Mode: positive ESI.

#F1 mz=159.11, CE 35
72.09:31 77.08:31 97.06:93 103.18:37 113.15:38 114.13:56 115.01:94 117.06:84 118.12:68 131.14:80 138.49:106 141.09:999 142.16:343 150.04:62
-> Ion formula probably C7H15N2O2+. This spectrum alone may not be enough to confirm it. Eluted at 8.5 min.

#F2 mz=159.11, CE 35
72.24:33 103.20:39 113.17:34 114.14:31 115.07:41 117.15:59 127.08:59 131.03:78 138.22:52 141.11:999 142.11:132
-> Ion formula probably C7H15N2O2+. This spectrum alone may not be enough to confirm it. Eluted at 7.2 min.

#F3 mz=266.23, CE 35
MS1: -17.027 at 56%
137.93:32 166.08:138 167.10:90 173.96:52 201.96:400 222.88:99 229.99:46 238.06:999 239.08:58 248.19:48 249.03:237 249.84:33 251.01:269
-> Ion formula probably C13H32NO4+. This spectrum alone may not be enough to confirm it. Eluted at 7.8 min.

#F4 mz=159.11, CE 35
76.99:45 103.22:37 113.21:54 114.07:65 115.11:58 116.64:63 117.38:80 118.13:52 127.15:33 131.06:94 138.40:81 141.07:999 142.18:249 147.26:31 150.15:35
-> Ion formula probably C7H15N2O2+. This spectrum alone may not be enough to confirm it. Eluted at 8.4 min.

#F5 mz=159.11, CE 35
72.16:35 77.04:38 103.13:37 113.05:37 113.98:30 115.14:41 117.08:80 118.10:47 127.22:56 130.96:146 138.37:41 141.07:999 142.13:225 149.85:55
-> Ion formula probably C7H15N2O2+. This spectrum alone may not be enough to confirm it. Eluted at 7.3 min.

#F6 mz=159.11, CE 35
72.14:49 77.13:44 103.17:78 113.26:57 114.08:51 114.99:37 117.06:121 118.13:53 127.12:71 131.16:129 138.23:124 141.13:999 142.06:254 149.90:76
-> Ion formula probably C7H15N2O2+. This spectrum alone may not be enough to confirm it. Eluted at 7.5 min.

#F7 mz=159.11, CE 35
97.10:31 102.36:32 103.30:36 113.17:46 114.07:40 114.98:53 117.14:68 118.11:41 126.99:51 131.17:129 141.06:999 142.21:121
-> Ion formula probably C7H15N2O2+. This spectrum alone may not be enough to confirm it. Eluted at 7.2 min.

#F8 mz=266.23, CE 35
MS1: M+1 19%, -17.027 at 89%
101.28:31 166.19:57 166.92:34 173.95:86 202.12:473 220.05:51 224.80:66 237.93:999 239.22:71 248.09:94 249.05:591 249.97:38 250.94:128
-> Ion formula probably C13H32NO4+. This spectrum alone may not be enough to confirm it. Eluted at 7.8 min.

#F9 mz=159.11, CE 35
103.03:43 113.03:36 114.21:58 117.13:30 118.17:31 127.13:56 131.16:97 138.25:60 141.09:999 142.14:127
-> Ion formula probably C7H15N2O2+. This spectrum alone may not be enough to confirm it. Eluted at 7.3 min.

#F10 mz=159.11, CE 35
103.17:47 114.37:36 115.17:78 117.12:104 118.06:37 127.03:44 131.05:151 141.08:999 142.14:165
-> Ion formula probably C7H15N2O2+. This spectrum alone may not be enough to confirm it. Eluted at 7.2 min.

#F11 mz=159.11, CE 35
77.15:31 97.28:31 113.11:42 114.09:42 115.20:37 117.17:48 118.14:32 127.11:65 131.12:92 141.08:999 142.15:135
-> Ion formula probably C7H15N2O2+. This spectrum alone may not be enough to confirm it. Eluted at 7.3 min.

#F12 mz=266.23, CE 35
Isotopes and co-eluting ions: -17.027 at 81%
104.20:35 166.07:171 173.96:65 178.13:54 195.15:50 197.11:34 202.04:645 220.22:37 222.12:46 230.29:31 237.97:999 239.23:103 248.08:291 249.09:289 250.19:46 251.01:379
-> Ion formula probably C13H32NO4+. This spectrum alone may not be enough to confirm it. Eluted at 7.9 min.

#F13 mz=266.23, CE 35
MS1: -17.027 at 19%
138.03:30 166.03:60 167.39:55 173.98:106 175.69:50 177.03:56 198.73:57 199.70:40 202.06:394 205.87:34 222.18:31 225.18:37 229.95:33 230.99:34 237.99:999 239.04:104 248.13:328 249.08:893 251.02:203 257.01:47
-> Ion formula probably C13H32NO4+. This spectrum alone may not be enough to confirm it. Eluted at 7.6 min.

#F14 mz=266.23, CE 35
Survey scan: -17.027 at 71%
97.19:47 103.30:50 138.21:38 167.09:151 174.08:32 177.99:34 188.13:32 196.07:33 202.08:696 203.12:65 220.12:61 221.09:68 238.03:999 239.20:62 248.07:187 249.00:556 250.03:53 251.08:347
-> Ion formula probably C13H32NO4+. This spectrum alone may not be enough to confirm it. Eluted at 8.0 min.

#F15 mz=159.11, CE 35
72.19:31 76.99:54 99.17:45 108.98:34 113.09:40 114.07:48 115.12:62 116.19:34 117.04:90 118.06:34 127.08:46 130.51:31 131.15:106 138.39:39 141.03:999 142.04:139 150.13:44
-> Ion formula probably C7H15N2O2+. This spectrum alone may not be enough to confirm it. Eluted at 7.4 min.

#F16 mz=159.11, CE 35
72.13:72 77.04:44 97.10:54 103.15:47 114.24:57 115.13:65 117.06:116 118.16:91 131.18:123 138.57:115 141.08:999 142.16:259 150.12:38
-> Ion formula probably C7H15N2O2+. This spectrum alone may not be enough to confirm it. Eluted at 8.5 min.

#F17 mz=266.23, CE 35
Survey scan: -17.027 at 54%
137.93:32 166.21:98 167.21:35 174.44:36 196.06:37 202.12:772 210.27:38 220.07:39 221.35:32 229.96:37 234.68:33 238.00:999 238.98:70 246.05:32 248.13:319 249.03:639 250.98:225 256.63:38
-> Ion formula probably C13H32NO4+. This spectrum alone may not be enough to confirm it. Eluted at 7.5 min.

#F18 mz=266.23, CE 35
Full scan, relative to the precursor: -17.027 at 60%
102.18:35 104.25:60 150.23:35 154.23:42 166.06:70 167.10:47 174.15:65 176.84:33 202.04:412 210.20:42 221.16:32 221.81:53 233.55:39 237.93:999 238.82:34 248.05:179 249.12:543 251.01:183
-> Ion formula probably C13H32NO4+. This spectrum alone may not be enough to confirm it. Eluted at 8.0 min.

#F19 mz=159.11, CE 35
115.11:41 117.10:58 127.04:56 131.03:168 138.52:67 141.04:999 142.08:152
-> Ion formula probably C7H15N2O2+. This spectrum alone may not be enough to confirm it. Eluted at 7.3 min.
